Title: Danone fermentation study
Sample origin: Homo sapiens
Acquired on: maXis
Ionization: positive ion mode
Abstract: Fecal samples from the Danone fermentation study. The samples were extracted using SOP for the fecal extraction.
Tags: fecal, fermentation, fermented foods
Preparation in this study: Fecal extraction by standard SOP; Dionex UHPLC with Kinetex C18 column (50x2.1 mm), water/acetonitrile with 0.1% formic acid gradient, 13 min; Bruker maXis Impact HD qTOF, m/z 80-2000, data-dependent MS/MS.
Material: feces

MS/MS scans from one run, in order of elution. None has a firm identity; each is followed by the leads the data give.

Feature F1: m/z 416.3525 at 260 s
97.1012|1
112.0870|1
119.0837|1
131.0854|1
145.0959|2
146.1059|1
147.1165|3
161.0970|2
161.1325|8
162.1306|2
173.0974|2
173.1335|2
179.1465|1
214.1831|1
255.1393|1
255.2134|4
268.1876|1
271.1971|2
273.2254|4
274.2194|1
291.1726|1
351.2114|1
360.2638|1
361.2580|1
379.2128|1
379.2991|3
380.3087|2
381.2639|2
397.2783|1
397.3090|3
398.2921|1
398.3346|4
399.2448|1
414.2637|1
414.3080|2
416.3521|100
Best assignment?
Ion formula C27H46NO2+; adduct and structure open.

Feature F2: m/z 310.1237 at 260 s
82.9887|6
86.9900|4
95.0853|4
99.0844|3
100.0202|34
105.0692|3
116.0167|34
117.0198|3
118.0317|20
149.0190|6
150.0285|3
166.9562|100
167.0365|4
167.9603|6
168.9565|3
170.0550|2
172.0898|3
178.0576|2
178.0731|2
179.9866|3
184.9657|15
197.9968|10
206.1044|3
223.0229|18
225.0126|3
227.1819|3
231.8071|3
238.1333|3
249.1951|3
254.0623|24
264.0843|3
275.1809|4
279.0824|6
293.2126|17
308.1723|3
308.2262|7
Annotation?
Likely formula C12H24NO4PS ([M+H]+, ion C12H25NO4PS+).
Assigned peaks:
- 279.0824 C11H20O4PS+
- 166.9562 C3H4O4PS+
- 118.0317 C4H8NOS+
- 116.0167 C4H6NOS+
- 95.0853 C7H11+
- 86.9900 C3H3OS+
- 82.9887 H4O3P+

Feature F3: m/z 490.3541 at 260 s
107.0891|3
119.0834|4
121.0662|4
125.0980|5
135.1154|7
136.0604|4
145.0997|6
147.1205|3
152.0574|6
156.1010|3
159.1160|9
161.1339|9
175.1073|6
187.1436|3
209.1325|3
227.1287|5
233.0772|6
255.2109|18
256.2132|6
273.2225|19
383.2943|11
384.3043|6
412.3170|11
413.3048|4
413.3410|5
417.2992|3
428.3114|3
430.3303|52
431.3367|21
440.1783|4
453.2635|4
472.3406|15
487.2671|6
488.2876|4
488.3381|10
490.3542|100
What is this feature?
Tentative composition C29H48NO5+.
Assigned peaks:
- 490.3542 C29H48NO5+ precursor
- 472.3406 C29H46NO4+
- 430.3303 C27H44NO3+
- 417.2992 C26H41O4+
- 413.3410 C28H45O2+
- 413.3048 C27H41O3+
- 383.2943 C26H39O2+
- 255.2109 C19H27+
- 227.1287 C12H19O4+
- 209.1325 C16H17+
- 159.1160 C12H15+
- 156.1010 C8H14NO2+
- 136.0604 C4H10NO4+

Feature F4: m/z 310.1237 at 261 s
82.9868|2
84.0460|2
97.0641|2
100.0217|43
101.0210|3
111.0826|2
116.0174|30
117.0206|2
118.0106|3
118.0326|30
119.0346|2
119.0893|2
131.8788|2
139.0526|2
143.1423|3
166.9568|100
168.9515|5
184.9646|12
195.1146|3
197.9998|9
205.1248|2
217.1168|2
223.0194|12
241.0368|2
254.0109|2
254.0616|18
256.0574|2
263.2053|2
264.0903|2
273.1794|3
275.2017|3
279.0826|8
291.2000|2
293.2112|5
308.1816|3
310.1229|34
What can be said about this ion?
Likely formula C12H24NO4PS ([M+H]+, ion C12H25NO4PS+).
Assigned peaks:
- 310.1229 C12H25NO4PS+ precursor
- 254.0616 C8H17NO4PS+
- 223.0194 C7H12O4PS+
- 166.9568 C3H4O4PS+
- 118.0326 C4H8NOS+
- 100.0217 C4H6NS+

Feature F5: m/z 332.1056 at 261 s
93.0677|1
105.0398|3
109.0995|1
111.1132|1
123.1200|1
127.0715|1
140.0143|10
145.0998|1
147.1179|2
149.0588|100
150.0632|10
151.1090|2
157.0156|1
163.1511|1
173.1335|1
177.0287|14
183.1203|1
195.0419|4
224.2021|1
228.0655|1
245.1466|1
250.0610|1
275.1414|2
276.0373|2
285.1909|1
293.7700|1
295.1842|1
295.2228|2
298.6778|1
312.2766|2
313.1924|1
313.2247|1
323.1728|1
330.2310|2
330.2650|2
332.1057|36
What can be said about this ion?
Tentative composition C18H19ClNO3+. This scan alone may not settle the call.
Assigned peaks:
- 332.1057 C18H19ClNO3+ precursor
- 149.0588 C9H9O2+

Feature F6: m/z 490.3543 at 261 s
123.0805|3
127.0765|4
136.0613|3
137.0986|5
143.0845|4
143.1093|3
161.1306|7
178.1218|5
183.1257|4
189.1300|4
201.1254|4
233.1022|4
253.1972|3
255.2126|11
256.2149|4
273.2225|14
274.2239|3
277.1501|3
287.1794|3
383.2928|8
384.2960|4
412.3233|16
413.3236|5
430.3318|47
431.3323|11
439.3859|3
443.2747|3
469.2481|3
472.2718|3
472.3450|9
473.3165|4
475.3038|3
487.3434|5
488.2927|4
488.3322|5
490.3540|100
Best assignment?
Tentative composition C29H48NO5+. This scan alone may not settle the call.

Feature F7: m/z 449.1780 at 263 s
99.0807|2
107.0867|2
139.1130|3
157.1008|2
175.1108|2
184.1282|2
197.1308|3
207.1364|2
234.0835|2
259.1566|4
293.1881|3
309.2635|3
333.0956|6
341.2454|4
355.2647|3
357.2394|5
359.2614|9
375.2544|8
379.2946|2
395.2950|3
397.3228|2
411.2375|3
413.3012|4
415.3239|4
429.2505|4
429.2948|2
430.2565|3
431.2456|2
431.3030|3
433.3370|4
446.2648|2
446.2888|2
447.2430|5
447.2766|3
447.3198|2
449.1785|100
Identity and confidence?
Tentative composition C21H30NaO9+. This scan alone may not settle the call.

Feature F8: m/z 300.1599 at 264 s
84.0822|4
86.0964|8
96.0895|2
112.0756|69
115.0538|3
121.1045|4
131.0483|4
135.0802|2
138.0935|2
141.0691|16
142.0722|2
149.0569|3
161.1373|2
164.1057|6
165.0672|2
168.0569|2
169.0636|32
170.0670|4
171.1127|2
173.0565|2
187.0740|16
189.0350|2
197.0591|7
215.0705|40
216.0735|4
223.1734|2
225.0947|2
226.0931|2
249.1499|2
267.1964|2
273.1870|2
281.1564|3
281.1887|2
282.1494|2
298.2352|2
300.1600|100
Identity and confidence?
Ion formula C18H22NO3+; adduct and structure open. This scan alone may not settle the call.
Assigned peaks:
- 300.1600 C18H22NO3+ precursor
- 215.0705 C13H11O3+
- 197.0591 C13H9O2+
- 141.0691 C11H9+
- 131.0483 C9H7O+
- 115.0538 C9H7+
- 112.0756 C6H10NO+
- 86.0964 C5H12N+

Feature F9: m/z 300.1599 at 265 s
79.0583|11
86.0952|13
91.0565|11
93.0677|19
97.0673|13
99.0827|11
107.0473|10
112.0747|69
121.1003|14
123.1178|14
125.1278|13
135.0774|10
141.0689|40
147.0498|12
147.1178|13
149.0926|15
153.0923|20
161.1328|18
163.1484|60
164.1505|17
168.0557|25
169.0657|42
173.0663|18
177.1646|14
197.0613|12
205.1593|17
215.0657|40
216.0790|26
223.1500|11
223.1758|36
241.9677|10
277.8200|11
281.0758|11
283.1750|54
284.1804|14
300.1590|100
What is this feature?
Tentative composition C18H22NO3+. This scan alone may not settle the call.

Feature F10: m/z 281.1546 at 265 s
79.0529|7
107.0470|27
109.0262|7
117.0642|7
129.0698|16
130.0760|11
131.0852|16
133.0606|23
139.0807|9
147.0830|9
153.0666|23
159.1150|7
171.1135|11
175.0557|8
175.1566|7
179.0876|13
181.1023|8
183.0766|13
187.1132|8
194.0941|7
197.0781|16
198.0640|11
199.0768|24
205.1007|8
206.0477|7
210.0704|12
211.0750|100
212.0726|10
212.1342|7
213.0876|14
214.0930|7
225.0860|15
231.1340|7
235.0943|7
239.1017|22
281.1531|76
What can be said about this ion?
Ion formula C19H21O2+; adduct and structure open. This scan alone may not settle the call.

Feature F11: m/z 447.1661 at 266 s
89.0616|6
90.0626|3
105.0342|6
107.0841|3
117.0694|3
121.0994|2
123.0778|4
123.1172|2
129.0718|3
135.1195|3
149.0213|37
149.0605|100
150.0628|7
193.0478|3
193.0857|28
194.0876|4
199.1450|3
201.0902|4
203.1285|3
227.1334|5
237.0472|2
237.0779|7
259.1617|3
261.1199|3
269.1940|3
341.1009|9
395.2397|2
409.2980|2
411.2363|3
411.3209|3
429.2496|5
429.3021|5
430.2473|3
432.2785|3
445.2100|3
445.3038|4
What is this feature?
Tentative composition C23H27O9+. This scan alone may not settle the call.
Ranked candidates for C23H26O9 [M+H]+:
- O=C(OCCOCCOCCOCCOC(=O)c1ccccc1C(=O)O)c1ccccc1 (in silico) (9%)
- O=C(OCCOCCOC(=O)c1ccccc1C(=O)OCCOCCO)c1ccccc1 (in silico) (5%)
- none of these (86%)
Assigned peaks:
- 341.1009 C19H17O6+
- 193.0857 C11H13O3+
- 149.0605 C9H9O2+
- 105.0342 C7H5O+

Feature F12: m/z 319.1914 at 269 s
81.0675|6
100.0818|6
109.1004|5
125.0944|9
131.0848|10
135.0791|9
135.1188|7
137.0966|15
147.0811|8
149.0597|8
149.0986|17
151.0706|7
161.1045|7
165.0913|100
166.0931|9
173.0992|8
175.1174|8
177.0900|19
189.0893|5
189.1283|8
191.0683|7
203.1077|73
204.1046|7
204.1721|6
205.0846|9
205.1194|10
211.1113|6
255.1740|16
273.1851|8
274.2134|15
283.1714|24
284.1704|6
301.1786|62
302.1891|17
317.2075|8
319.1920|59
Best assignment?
Likely formula C19H26O4 ([M+H]+, ion C19H27O4+). This scan alone may not settle the call.
Assigned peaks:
- 319.1920 C19H27O4+ precursor
- 301.1786 C19H25O3+
- 273.1851 C18H25O2+
- 255.1740 C18H23O+
- 177.0900 C11H13O2+
- 165.0913 C10H13O2+
- 149.0597 C9H9O2+
- 147.0811 C10H11O+
- 137.0966 C9H13O+
- 131.0848 C10H11+
- 109.1004 C8H13+

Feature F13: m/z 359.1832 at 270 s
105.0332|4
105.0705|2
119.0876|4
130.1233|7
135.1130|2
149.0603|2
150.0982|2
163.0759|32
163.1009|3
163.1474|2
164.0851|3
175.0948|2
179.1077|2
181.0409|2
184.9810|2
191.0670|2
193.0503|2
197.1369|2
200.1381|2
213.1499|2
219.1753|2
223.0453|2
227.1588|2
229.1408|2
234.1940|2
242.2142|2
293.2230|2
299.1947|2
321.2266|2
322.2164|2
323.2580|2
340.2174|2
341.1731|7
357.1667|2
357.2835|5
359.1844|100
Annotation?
Tentative composition C19H28NaO5+.
Assigned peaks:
- 359.1844 C19H28NaO5+ precursor
- 341.1731 C19H26NaO4+
- 229.1408 C10H22NaO4+
- 193.0503 C10H9O4+
- 191.0670 C9H12NaO3+
- 163.1474 C12H19+
- 163.0759 C10H11O2+
- 149.0603 C9H9O2+
- 105.0705 C8H9+
- 105.0332 C7H5O+

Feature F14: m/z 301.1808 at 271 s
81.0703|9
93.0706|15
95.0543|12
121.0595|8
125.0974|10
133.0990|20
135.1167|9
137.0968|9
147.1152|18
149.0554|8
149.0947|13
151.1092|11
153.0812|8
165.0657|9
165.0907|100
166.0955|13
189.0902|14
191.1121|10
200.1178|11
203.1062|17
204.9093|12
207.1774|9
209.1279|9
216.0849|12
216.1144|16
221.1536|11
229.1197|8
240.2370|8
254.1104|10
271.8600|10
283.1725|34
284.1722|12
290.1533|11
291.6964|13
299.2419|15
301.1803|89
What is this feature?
Ion formula C19H25O3+; adduct and structure open. Another ion of the same compound would help confirm this.

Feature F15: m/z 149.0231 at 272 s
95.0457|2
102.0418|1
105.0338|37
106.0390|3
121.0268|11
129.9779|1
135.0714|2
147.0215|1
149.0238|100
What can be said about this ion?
Ion formula C8H5O3+; adduct and structure open. This scan alone may not settle the call.
Assigned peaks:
- 105.0338 C7H5O+

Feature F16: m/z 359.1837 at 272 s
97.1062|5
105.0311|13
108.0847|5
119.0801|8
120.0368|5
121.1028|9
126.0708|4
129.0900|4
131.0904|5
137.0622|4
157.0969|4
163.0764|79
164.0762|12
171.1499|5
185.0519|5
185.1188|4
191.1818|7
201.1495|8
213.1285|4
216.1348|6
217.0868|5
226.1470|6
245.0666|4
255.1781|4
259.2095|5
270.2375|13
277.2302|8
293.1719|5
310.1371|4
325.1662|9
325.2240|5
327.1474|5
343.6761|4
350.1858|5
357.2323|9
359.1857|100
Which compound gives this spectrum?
Tentative composition C21H27O5+. This scan alone may not settle the call.
